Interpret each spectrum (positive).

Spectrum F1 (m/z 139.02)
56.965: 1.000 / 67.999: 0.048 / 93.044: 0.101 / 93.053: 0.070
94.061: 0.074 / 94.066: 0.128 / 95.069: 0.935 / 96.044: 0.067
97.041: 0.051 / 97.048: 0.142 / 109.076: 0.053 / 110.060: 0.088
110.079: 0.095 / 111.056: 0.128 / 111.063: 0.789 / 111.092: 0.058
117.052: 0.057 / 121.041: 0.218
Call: By mass alone: 93.044 C5H5N2+. Formula: undetermined. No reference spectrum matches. RT = 10.5 min

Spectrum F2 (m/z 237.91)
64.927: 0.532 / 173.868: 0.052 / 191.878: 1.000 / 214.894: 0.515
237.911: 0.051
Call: Reads as inorganic or metal-containing ion. Estimated probability 0.80. RT = 10.5 min

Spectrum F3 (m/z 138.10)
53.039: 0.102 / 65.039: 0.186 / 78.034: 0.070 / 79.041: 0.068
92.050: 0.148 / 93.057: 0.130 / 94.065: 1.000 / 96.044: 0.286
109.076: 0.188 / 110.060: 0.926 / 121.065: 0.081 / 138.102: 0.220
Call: Formula: undetermined. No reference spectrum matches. RT = 10.5 min

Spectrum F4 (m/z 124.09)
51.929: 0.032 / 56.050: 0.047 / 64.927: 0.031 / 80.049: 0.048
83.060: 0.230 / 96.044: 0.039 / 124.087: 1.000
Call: Formula: undetermined. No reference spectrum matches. RT = 10.5 min

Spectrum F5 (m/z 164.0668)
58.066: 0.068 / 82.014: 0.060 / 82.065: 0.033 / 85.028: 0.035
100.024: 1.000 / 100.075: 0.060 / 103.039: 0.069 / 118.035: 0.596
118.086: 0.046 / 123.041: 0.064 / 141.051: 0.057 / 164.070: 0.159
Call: Probably not a sample metabolite as such: magnesium adduct ion, MgC6H10N3O+. Estimated probability 0.56. RT = 10.5 min

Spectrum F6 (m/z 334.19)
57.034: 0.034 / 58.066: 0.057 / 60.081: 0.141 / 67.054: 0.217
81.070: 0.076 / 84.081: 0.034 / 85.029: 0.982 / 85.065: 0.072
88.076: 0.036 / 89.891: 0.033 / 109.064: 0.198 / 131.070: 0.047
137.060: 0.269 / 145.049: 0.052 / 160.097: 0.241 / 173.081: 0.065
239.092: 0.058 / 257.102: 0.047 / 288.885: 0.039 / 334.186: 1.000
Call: By mass alone: 160.097 C7H14NO3+, 109.064 C7H9O+, 85.065 C5H9O+, 85.029 C4H5O2+, 81.070 C6H9+, 67.054 C5H7+, 60.081 C3H10N+, 58.066 C3H8N+. Formula: undetermined. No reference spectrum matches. RT = 10.5 min

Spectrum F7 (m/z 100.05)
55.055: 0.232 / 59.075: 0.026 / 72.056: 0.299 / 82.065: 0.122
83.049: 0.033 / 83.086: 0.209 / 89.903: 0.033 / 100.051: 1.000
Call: By mass alone: 83.049 C5H7O+, 72.056 C2H6N3+. Formula: undetermined. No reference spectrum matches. RT = 10.5 min

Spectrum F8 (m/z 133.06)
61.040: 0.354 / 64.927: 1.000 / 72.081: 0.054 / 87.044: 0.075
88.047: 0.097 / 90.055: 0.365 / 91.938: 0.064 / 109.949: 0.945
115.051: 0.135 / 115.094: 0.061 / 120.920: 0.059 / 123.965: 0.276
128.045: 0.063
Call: By mass alone: 115.051 C4H7N2O2+, 90.055 C3H8NO2+, 87.044 C4H7O2+. Formula: undetermined. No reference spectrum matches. RT = 10.5 min

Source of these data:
Organism: Homo sapiens
Mass spectrometer: Q Exactive
Preparation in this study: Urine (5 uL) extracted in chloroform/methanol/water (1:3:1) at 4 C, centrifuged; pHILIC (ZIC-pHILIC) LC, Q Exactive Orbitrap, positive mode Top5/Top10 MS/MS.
Run details: smoking: NonSmoker; method: pHILIC, Q Exactive, positive mode MS/MS; clinical group: resistant hypertension patients; material: urine; extract: chloroform/methanol/water (1:3:1)
Title: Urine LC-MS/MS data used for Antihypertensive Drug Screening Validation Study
